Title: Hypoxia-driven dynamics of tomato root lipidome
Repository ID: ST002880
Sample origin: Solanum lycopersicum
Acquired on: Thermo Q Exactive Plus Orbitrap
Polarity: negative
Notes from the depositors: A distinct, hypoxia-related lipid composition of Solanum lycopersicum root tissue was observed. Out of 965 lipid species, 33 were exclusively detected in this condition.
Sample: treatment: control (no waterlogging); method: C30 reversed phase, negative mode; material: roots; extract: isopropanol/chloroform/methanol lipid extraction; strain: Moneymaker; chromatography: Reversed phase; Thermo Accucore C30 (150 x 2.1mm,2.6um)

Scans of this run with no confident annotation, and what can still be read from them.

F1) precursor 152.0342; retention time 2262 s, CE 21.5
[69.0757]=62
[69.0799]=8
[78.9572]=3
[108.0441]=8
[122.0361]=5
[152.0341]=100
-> Mass differences fit CO2 to 108.0441.

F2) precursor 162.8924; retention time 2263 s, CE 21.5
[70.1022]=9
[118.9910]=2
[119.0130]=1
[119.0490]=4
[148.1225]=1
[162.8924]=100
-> Likely inorganic or metal-containing ion. A better scan would help confirm this. (p = 0.78)

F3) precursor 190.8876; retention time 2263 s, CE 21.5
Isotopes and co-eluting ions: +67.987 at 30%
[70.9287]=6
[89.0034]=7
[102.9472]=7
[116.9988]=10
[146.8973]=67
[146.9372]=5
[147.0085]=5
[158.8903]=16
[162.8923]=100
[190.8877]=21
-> Likely inorganic or metal-containing ion. (p = 0.80)

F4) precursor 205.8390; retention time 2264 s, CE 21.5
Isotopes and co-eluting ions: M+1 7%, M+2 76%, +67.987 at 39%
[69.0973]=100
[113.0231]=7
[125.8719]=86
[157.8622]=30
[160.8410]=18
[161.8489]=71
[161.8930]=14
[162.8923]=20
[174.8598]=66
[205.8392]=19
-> Likely inorganic or metal-containing ion. (p = 0.80)

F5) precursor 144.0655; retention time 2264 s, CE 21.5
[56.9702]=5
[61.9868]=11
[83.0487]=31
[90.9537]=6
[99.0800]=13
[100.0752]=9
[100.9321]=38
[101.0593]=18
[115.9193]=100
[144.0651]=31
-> Likely inorganic or metal-containing ion. (p = 0.80)

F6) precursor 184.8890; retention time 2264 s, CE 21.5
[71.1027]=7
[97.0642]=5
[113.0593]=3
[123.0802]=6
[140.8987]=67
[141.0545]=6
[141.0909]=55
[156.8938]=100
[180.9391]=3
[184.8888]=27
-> Mass differences fit CO to 156.8938, CO2 to 140.8987. The spectrum may be mixed.

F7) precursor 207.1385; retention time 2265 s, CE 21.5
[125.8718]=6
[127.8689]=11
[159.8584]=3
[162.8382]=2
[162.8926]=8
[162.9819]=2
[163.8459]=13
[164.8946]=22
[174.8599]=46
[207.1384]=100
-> Likely inorganic or metal-containing ion. (p = 0.80) The spectrum may be mixed.

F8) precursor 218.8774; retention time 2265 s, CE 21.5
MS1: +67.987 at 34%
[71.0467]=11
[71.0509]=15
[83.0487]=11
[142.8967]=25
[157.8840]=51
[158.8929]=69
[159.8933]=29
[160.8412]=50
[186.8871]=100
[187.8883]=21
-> Likely inorganic or metal-containing ion. (p = 0.80)
